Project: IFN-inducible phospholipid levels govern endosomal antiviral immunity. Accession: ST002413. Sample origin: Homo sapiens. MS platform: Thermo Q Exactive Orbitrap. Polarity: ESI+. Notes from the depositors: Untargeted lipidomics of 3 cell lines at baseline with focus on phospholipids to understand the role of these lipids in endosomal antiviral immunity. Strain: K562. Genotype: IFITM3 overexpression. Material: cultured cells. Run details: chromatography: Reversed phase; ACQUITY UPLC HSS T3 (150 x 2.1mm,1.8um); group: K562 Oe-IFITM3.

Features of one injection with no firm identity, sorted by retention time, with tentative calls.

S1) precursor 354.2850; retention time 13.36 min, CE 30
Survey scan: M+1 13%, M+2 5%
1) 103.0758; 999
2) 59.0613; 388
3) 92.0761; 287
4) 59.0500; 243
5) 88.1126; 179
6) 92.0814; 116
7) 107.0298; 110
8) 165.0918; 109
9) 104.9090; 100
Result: By mass alone: 103.0758 C5H11O2+, 88.1126 C5H14N+.

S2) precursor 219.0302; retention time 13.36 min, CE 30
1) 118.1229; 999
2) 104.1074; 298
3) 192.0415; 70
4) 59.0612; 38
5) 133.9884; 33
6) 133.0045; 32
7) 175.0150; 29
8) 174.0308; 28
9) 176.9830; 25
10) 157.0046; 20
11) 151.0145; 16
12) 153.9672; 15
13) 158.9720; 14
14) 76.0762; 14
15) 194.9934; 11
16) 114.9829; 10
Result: No confident match or formula. The spectrum may be mixed.

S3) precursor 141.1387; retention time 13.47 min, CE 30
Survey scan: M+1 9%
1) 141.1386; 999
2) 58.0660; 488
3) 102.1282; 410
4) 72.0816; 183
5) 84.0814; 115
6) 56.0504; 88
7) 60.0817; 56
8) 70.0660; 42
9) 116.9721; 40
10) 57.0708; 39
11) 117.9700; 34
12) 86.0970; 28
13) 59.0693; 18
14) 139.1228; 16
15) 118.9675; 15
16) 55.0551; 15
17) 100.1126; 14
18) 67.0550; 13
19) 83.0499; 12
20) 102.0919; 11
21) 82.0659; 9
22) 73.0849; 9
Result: Ion C8H17N2+, likely [M+H]+ of C8H16N2; structure open.

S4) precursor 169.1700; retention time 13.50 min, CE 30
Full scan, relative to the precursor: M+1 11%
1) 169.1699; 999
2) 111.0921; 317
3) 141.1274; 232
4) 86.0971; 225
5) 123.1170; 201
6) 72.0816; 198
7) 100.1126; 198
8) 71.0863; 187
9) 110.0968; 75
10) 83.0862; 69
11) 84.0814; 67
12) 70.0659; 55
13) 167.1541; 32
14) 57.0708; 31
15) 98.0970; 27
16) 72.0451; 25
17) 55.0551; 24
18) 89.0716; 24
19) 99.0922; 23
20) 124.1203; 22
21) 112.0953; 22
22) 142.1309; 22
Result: Neutral losses: C3H9N to 110.0968. Best ion formula, uncertain: C10H21N2+.

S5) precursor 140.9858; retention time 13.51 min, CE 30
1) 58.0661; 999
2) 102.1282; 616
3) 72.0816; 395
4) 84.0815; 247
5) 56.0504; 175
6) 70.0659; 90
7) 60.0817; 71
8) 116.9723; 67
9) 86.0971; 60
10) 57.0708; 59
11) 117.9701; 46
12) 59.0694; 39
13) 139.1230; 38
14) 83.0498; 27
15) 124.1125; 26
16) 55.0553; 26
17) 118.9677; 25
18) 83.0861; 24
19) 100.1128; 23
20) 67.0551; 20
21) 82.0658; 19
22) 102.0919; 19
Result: No annotation. The spectrum may be mixed.

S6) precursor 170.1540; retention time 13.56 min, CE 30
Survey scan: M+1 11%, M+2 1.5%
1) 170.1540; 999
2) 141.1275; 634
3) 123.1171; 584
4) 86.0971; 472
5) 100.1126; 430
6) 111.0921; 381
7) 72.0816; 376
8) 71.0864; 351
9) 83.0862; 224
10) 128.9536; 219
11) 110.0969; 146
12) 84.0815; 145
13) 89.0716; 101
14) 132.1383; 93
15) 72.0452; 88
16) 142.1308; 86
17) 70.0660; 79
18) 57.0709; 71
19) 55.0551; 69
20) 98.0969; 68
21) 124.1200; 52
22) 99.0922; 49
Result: Ion C10H20NO+, likely [M+H]+ of C10H19NO; structure open.

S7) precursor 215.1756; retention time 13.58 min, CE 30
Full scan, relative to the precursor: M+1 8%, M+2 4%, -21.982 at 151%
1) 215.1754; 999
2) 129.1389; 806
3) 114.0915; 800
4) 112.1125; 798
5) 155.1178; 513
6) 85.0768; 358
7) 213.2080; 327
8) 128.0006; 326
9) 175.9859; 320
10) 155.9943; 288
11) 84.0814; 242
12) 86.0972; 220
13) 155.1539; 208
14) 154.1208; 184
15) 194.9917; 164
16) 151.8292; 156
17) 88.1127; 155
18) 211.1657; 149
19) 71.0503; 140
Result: Neutral losses: C2H4O2 to 155.1539. Ion C11H23N2O2+, likely [M+H]+ of C11H22N2O2; structure open.

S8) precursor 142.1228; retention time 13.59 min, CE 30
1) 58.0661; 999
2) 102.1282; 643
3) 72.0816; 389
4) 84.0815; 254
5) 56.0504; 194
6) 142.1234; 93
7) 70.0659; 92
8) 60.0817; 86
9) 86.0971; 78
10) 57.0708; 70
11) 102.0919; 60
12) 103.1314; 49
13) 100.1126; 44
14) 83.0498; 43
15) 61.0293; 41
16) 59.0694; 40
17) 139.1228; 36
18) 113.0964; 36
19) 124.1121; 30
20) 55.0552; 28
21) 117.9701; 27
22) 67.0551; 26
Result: Ion C8H16NO+, likely [M+H]+ of C8H15NO; structure open. The spectrum may be mixed.

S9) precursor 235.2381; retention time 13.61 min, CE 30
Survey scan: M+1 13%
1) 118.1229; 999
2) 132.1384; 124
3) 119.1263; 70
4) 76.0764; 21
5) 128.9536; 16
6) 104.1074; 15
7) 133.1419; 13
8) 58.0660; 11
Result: Best ion formula, uncertain: C12H31N2O2+. This spectrum alone may not be enough to confirm it.

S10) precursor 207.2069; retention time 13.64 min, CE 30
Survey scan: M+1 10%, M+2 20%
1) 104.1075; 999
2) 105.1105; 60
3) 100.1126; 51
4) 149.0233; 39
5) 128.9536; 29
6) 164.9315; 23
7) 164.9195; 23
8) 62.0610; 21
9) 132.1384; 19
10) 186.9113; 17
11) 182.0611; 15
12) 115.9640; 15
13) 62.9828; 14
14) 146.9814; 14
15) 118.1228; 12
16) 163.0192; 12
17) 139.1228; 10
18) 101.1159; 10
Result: Best ion formula, uncertain: C10H27N2O2+.

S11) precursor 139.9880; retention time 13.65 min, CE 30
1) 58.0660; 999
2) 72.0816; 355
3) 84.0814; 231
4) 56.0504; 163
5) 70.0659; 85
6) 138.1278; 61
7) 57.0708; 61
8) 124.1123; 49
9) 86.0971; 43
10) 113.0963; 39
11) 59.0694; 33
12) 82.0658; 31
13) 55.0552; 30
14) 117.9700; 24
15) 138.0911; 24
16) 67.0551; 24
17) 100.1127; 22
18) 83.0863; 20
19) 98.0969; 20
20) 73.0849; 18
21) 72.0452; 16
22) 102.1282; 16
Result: Not annotated. The spectrum may be mixed.

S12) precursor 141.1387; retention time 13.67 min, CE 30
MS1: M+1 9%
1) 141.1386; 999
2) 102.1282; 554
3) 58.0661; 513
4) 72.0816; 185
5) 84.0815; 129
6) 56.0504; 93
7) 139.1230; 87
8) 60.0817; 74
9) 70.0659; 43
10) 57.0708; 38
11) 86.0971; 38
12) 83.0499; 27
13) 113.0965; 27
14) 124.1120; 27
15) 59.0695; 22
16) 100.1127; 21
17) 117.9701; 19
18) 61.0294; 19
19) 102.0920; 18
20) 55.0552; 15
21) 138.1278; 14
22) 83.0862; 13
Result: Ion C8H17N2+, likely [M+H]+ of C8H16N2; structure open.

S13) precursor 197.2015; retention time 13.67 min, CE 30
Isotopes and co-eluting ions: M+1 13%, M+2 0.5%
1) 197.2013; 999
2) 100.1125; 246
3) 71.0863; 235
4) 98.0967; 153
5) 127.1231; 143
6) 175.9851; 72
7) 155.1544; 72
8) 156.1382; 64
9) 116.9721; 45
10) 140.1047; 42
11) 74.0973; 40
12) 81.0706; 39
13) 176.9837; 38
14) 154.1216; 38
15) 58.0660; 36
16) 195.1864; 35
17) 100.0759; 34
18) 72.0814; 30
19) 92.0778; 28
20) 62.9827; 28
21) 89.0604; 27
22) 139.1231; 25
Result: Neutral losses: C3H6 to 155.1544. Ion C12H25N2+, likely [M+H]+ of C12H24N2; structure open.

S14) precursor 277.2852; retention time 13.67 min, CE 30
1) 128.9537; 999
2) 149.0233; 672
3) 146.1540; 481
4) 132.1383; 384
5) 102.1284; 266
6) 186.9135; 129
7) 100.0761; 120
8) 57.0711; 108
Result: By mass alone: 102.1284 C6H16N+. The spectrum may be mixed.

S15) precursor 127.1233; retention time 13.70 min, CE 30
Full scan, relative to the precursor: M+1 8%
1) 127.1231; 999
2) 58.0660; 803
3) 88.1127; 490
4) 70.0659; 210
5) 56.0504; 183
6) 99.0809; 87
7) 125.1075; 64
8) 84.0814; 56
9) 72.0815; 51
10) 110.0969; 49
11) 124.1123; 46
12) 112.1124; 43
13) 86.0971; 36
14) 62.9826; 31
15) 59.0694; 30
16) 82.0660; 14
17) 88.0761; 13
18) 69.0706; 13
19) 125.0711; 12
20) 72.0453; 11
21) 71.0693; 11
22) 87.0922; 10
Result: Ion C7H15N2+, likely [M+H]+ of C7H14N2; structure open.
